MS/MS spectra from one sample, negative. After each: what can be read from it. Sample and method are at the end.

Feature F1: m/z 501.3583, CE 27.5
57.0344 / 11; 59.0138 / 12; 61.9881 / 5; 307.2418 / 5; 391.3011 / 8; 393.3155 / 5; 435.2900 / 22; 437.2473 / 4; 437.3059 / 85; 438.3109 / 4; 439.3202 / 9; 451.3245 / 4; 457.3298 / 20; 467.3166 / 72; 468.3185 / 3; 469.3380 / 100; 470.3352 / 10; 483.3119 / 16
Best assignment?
Likely formula C31H50O5 ([M-H]-, ion C31H49O5-). Class: Prenol lipids.
Fragment ions: 467.3166: C30H43O4- loss of CH6O; 437.3059: C29H41O3- loss of C2H8O2; 435.2900: C29H39O3- loss of C2H10O2; 391.3011: C28H39O-; 59.0138: C2H3O2-; 57.0344: C3H5O-

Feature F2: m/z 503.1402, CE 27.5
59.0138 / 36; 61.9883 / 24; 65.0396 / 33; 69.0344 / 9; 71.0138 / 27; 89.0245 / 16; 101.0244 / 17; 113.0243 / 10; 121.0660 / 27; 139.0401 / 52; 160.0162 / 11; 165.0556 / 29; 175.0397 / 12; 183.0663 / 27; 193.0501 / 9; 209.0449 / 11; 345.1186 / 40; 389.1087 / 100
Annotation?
Tentative composition C21H27O14-.
Fragment ions: 389.1087: C16H21O11-; 193.0501: C10H9O4-; 183.0663: C9H11O4-; 175.0397: C10H7O3-; 165.0556: C9H9O3-; 139.0401: C7H7O3-; 121.0660: C8H9O-; 113.0243: C5H5O3-; 101.0244: C4H5O3-; 89.0245: C3H5O3-; 71.0138: C3H3O2-; 69.0344: C4H5O-; 65.0396: C5H5-; 59.0138: C2H3O2-

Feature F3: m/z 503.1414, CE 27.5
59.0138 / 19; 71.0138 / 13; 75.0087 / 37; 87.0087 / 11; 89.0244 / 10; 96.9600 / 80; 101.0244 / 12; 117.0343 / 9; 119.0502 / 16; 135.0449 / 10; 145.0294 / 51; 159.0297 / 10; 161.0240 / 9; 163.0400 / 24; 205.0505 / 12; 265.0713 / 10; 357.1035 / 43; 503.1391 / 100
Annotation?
The ion is C21H27O14-.
Fragment ions: 503.1391: C21H27O14- (precursor); 205.0505: C11H9O4-; 163.0400: C9H7O3-; 161.0240: C9H5O3-; 159.0297: C6H7O5-; 145.0294: C9H5O2-; 135.0449: C8H7O2-; 119.0502: C8H7O-; 117.0343: C8H5O-; 101.0244: C4H5O3-; 89.0244: C3H5O3-; 87.0087: C3H3O3-; 75.0087: C2H3O3-; 71.0138: C3H3O2-; 59.0138: C2H3O2-

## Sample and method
Source given for the study: Forsythia viridissima
Acquired on: Q Exactive
Data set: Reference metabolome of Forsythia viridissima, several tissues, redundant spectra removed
